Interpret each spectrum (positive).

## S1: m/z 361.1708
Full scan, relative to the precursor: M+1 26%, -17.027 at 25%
56.050: 36 = C3H6N+
70.066: 34 = C4H8N+
72.081: 78 = C4H10N+
86.097: 23 = C5H12N+
102.055: 35 = C4H8NO2+
105.978: 54 = CNO5+
120.011: 21
130.050: 22 = C5H8NO3+
133.061: 22 = C4H9N2O3+
146.027: 74
147.076: 25 = C5H11N2O3+
151.983: 100 = C2H2NO7+
168.944: 28
171.076: 44 = C7H11N2O3+
208.009: 29
222.043: 61
223.071: 26
262.103: 50 = C9H16N3O6+ (C5H9NO lost)
Tentative composition C14H25N4O7+. Another ion of the same compound would help confirm this. Estimated probability 0.83. tR 517 s. CE 30.

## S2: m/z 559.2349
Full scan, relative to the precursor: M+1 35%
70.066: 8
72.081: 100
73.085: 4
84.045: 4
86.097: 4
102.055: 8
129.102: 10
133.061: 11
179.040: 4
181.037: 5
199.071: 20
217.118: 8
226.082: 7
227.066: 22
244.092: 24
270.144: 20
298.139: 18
Low-mass fragments fit 102.055 C4H8NO2+, 72.081 C4H10N+, 70.066 C4H8N+. No formula scored well. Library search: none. tR 517 s. CE 30.

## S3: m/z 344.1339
70.066: 100 = C4H8N+
72.081: 52 = C4H10N+
84.081: 38 = C5H10N+
86.097: 33 = C5H12N+
116.071: 24 = C5H10NO2+
117.055: 31 = C5H9O3+
129.102: 61
146.027: 40
165.054: 25 = C9H9O3+
170.081: 54 = C8H12NO3+
171.076: 24
182.081: 40 = C9H12NO3+
194.081: 25 = C10H12NO3+
198.076: 31 = C9H12NO4+
244.165: 73
263.105: 41
281.197: 92
298.128: 42 = C14H20NO6+ (CH2O2 lost)
Tentative composition C15H22NO8+. Estimated probability 0.63. The spectrum may be mixed. tR 517 s. CE 30.

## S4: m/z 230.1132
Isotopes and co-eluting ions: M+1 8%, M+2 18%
70.066: 100 = C4H8N+
71.069: 4
99.092: 23 = C5H11N2+
133.061: 5 = C4H9N2O3+ (C5H7NO lost)
161.038: 6
185.092: 6 = C8H13N2O3+ (CH3NO lost)
213.087: 7 = C9H13N2O4+ (NH3 lost)
230.113: 9 = C9H16N3O4+ precursor
Tentatively prolylasparagine, NC(=O)CC(NC(=O)C1CCCN1)C(=O)O or a related isomer (C9H15N3O4, [M+H]+). Estimated probability 0.65. tR 518 s. CE 30.
Possible structures for C9H15N3O4 [M+H]+ (probability): prolylasparagine, NC(=O)CC(NC(=O)C1CCCN1)C(=O)O: 65%; none of these: 35%

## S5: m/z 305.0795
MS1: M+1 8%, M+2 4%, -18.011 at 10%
70.066: 12 = C4H8N+
84.081: 6 = C5H10N+
86.097: 9 = C5H12N+
100.022: 6 = C4H6NS+
110.072: 6
112.076: 6 = C6H10NO+
116.071: 10 = C5H10NO2+
130.032: 14 = C5H8NOS+
132.011: 9 = C4H6NO2S+
146.027: 33 = C5H8NO2S+
158.027: 100 = C6H8NO2S+
159.031: 7
173.074: 24 = C7H13N2OS+
174.078: 8
203.048: 34 = C7H11N2O3S+
233.038: 7 = C11H9N2O2S+ (H8O4 lost)
287.069: 9 = C11H15N2O5S+ (H2O lost)
303.184: 24
Ion C11H17N2O6S+, likely [M+H]+ of C11H16N2O6S; structure open. Estimated probability 0.82. tR 518 s. CE 30.

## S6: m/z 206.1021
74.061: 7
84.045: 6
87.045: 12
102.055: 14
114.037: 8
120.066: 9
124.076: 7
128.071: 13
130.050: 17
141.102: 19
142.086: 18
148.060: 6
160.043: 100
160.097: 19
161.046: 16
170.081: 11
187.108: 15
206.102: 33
Ion C8H16NO5+, likely [M+H]+ of C8H15NO5; structure open. The spectrum may be mixed. tR 518 s. CE 30.

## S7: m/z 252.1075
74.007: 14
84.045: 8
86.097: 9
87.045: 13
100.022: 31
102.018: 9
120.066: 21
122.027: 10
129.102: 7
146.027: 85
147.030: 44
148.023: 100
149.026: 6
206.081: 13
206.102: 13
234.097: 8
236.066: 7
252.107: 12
Ion C9H18NO7+, likely [M+H]+ of C9H17NO7; structure open. The spectrum may be mixed. tR 519 s. CE 30.

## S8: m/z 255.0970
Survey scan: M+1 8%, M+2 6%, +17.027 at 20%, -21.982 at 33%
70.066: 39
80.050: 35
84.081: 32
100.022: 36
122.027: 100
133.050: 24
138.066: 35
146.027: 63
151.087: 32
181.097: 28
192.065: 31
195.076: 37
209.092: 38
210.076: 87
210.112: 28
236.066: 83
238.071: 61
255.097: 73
Neutral losses: NH3 to 238.071, CH3NO to 210.076, CH2O2 to 209.092, C2H4O2 to 195.076. Low-mass fragments fit 138.066 C6H8N3O+, 84.081 C5H10N+, 80.050 C5H6N+, 70.066 C4H8N+. Commonly read as 84.081 (lysine or pipecolate immonium), 70.066 (proline immonium), though other structures fit. No formula scored well. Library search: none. tR 519 s. CE 30.

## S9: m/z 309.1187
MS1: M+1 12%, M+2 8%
102.046: 5
134.071: 30 = C7H8N3+
136.087: 22 = C7H10N3+
146.027: 10
156.065: 5 = C7H10NO3+
166.061: 7 = C7H8N3O2+
180.077: 100 = C8H10N3O2+
181.061: 6 = C8H9N2O3+
181.080: 9
219.124: 5 = C11H15N4O+ (C2H2O4 lost)
236.103: 10 = C11H14N3O3+ (C2H3NO2 lost)
247.119: 10 = C12H15N4O2+ (CH2O3 lost)
263.114: 10 = C12H15N4O3+ (CH2O2 lost)
265.129: 13 = C12H17N4O3+ (CO2 lost)
309.119: 38 = C13H17N4O5+ precursor
Tentative composition C13H17N4O5+. Estimated probability 0.65. tR 520 s. CE 30.

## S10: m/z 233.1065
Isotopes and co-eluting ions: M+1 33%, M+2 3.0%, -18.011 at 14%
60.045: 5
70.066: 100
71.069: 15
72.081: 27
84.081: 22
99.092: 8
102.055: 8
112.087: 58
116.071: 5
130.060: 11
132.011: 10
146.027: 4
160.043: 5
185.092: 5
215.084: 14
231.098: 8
Low-mass fragments fit 116.071 C5H10NO2+, 102.055 C4H8NO2+, 99.092 C5H11N2+, 84.081 C5H10N+, 72.081 C4H10N+, 70.066 C4H8N+. Commonly read as 84.081 (lysine or pipecolate immonium), 70.066 (proline immonium), though other structures fit. No formula scored well. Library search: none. tR 520 s. CE 30.

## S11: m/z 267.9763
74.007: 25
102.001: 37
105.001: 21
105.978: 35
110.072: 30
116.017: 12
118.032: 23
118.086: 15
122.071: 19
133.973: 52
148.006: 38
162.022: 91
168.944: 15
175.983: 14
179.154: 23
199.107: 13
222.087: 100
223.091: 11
No formula scored well. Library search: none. The spectrum may be mixed. tR 520 s. CE 30.

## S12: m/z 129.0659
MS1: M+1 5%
83.061: 4 = C4H7N2+ (CH2O2 lost)
84.045: 100 = C4H6NO+ (CH3NO lost)
84.081: 5
129.066: 15 = C5H9N2O2+ precursor
[M+H-H2O]+ of C5H10N2O3, probably Glutamine, NC(=O)CCC(N)C(=O)O. Likely class: Carboxylic acids and derivatives. Estimated probability 0.86. tR 521 s. CE 30.
Possible structures for C5H10N2O3 [M+H-H2O]+ (probability): Glutamine, NC(=O)CCC(N)C(=O)O: 86%; none of these: 14%

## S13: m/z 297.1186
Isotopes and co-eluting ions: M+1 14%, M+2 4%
180.076: 100 = C8H10N3O2+
181.080: 9
192.032: 10
297.119: 10 = C12H17N4O5+ precursor
Ion C12H17N4O5+, likely [M+H]+ of C12H16N4O5; structure open. Estimated probability 0.75. tR 522 s. CE 30.

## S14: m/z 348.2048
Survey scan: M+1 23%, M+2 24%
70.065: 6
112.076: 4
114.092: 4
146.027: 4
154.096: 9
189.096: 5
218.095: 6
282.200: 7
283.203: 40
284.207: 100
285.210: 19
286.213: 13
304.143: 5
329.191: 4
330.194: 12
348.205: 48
Neutral losses: H2O to 330.194. Low-mass fragments fit 70.065 C4H8N+. No formula scored well. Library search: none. tR 522 s. CE 30.

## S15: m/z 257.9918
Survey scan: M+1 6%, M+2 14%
74.024: 21 = C2H4NO2+
84.081: 67 = C5H10N+
105.001: 9 = C3H5O2S+
122.027: 6 = C3H8NO2S+
151.983: 40 = C3H6NO2S2+
168.944: 13 = C3H5O2S3+ (C3H7NO2 lost)
195.113: 14
213.123: 100
Ion C6H12NO4S3+, likely [M+H]+ of C6H11NO4S3; structure open. Estimated probability 0.95. tR 522 s. CE 30.
Possible structures for C6H11NO4S3 [M+H]+ (probability): NC(CSSSCCC(=O)O)C(=O)O (in silico): 13%; none of these: 87%

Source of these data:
Source: Mus musculus gut microbiota
MS platform: Thermo Q Exactive Orbitrap
Sample: material: culture medium of fecal microbiota; treatment: 13C-cellulose; method: HILIC positive mode; time: 24 h; dose: 4 g/L; matrix: Media
Dataset: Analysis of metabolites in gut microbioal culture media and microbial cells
